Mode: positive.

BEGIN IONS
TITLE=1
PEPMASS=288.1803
58.0705 66
88.0752 90 C4H10NO+
90.8734 59
106.0862 100 C4H12NO2+
END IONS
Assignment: Ion formula C14H26NO5+; adduct and structure open. This scan alone may not settle the call. The spectrum may be mixed. Retention 481 s. Collision energy 30.
Candidates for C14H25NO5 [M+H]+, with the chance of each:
  28% O=C(O)CC1(CC(=O)N(CCO)CCO)CCCCC1
  72% other

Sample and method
Source: Caenorhabditis elegans
Acquired on: Thermo Orbitrap ID-X Tribrid
Method: positive mode lipidomics, C18
Medium: NGM plates with OP50, 51 mM NaCl
Time: day 1 adult
Genotype: wild type
Material: whole worms (day 1 adults)
Sample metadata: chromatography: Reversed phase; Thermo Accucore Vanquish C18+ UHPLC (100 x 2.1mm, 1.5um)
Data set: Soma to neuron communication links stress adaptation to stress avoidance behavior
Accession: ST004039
